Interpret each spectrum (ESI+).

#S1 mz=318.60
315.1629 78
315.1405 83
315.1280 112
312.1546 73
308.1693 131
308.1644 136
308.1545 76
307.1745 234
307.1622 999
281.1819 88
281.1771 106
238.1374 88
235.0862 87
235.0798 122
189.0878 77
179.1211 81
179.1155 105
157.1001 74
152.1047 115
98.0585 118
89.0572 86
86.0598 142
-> Reads as inorganic or metal-containing ion. This scan alone may not settle the call. Confidence 0.78. tR 6.9 min.

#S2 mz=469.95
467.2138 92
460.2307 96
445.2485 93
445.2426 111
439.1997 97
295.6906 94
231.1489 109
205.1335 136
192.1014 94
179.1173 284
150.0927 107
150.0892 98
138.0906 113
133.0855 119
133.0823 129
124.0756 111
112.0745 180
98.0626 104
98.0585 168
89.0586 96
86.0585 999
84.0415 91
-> Fragments with one fitting formula: 124.0756 C7H10NO+. No formula scored well. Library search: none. tR 6.9 min.

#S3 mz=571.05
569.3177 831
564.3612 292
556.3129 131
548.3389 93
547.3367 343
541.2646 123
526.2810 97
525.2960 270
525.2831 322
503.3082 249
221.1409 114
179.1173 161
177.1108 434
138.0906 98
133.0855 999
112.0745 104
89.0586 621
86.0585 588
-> Reads as inorganic or metal-containing ion. This scan alone may not settle the call. Confidence 0.78. tR 6.9 min.

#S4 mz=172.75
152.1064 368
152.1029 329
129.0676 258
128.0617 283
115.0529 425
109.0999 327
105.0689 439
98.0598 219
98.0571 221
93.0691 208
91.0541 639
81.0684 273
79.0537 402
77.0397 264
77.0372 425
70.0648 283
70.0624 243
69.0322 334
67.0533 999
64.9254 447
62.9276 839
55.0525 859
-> No formula scored well. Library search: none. tR 6.9 min.

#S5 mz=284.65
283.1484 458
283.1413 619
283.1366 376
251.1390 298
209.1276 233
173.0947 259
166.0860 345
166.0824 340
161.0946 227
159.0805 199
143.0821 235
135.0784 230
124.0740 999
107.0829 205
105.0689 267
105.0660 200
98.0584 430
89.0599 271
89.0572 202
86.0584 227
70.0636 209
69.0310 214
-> No formula scored well. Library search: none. tR 6.9 min.

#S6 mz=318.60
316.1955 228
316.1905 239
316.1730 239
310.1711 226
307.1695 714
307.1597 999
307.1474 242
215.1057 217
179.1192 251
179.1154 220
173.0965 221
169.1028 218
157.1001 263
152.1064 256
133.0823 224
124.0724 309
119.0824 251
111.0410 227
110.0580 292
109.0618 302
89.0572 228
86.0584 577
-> Reads as inorganic or metal-containing ion. This scan alone may not settle the call. Confidence 0.78. tR 6.9 min.

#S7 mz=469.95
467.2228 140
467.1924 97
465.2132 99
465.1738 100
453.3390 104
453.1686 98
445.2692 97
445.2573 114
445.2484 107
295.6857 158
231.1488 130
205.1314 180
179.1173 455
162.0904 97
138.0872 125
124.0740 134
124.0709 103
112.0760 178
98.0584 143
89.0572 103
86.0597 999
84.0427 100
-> Fragments with one fitting formula: 112.0760 C6H10NO+, 86.0597 C4H8NO+. No formula scored well. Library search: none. tR 6.9 min.

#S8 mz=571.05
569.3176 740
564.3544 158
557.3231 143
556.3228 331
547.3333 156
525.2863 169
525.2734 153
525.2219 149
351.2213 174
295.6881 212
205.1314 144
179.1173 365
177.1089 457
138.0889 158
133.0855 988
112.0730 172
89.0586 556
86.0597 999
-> Reads as inorganic or metal-containing ion. This scan alone may not settle the call. Confidence 0.78. tR 6.9 min.

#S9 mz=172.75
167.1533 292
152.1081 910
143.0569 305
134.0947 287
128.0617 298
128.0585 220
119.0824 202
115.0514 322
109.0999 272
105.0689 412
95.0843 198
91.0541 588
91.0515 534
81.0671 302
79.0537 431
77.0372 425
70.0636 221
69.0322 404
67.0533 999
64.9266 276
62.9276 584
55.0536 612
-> No formula scored well. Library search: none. tR 6.9 min.

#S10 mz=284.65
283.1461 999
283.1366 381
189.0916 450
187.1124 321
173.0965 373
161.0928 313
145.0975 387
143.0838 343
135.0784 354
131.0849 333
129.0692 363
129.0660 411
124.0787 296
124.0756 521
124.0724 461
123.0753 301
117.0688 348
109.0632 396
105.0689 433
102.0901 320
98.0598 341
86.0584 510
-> No formula scored well. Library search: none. tR 6.9 min.

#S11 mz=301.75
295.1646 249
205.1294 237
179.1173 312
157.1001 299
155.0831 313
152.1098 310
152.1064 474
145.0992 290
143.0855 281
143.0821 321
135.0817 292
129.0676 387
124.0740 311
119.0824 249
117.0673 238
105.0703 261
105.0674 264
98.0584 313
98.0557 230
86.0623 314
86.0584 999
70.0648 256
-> Fragments with one fitting formula: 70.0648 C4H8N+. Often a marker: 70.0648 (proline immonium); isomers are possible. No formula scored well. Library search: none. tR 6.9 min.

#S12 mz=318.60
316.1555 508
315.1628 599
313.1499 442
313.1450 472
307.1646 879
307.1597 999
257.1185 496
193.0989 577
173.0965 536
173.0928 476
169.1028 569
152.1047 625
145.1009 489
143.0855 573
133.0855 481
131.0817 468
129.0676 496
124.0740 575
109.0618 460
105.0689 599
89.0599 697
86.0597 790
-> Reads as inorganic or metal-containing ion. This scan alone may not settle the call. Confidence 0.78. tR 6.9 min.

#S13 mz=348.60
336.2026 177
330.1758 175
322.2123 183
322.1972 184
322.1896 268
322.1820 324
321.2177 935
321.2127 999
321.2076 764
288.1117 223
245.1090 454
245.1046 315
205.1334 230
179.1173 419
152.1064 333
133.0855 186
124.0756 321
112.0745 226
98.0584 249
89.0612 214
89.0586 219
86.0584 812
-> Fragments with one fitting formula: 124.0756 C7H10NO+. No formula scored well. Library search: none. tR 6.9 min.

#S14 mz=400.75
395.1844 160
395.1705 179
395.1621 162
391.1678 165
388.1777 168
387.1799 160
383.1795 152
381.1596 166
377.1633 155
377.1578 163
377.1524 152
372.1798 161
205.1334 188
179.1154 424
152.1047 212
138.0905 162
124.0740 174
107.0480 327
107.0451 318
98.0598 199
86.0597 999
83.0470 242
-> Fragments with one fitting formula: 98.0598 C5H8NO+, 86.0597 C4H8NO+. No formula scored well. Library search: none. tR 6.9 min.

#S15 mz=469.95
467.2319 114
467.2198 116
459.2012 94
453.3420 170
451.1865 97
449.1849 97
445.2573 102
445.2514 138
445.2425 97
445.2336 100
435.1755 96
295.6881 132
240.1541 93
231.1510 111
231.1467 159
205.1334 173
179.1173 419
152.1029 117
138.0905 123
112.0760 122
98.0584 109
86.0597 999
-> Fragments with one fitting formula: 112.0760 C6H10NO+, 86.0597 C4H8NO+. No formula scored well. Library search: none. tR 6.9 min.

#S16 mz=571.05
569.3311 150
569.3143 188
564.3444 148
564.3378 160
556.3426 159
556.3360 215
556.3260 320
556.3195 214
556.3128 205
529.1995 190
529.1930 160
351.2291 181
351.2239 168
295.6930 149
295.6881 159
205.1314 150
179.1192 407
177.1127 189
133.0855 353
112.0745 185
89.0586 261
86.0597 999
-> Reads as inorganic or metal-containing ion. This scan alone may not settle the call. Confidence 0.78. tR 6.9 min.

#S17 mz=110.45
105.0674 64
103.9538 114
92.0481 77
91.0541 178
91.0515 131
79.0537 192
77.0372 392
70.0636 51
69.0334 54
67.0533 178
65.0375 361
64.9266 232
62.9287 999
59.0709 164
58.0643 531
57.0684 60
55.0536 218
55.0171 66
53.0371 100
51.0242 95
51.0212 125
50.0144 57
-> No formula scored well. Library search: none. tR 6.9 min.

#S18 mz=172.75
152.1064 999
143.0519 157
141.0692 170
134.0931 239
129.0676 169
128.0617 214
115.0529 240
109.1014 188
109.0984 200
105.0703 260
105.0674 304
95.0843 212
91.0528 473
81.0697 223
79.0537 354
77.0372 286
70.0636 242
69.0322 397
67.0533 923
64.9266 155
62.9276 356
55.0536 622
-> No formula scored well. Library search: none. tR 6.9 min.

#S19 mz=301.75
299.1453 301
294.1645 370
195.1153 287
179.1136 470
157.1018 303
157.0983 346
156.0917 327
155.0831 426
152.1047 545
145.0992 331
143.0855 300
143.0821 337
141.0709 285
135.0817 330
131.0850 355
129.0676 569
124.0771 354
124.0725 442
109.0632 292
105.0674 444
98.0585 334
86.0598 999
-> Fragments with one fitting formula: 86.0598 C4H8NO+. No formula scored well. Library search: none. tR 6.9 min.

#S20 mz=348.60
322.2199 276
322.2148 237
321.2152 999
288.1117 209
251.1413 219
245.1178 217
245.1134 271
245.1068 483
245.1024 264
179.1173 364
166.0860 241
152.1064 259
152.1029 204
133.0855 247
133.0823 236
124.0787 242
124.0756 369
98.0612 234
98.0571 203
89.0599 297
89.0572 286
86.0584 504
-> Fragments with one fitting formula: 124.0756 C7H10NO+, 89.0599 C4H9O2+. Often a marker: 89.0599 (polyethylene glycol unit); isomers are possible. No formula scored well. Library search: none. tR 6.9 min.

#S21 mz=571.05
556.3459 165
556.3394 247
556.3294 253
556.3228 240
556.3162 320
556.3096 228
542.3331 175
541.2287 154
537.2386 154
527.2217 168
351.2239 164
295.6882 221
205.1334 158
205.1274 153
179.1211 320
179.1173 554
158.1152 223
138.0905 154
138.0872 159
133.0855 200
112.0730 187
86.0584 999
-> Reads as inorganic or metal-containing ion. This scan alone may not settle the call. Confidence 0.78. tR 6.9 min.

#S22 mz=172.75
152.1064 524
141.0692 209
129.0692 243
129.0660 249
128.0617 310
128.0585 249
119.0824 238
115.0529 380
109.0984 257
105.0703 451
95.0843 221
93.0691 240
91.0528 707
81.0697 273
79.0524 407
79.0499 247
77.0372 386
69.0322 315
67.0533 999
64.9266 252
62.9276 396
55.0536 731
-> No formula scored well. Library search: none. tR 6.9 min.

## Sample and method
Organism listed for the study: Water
Preparation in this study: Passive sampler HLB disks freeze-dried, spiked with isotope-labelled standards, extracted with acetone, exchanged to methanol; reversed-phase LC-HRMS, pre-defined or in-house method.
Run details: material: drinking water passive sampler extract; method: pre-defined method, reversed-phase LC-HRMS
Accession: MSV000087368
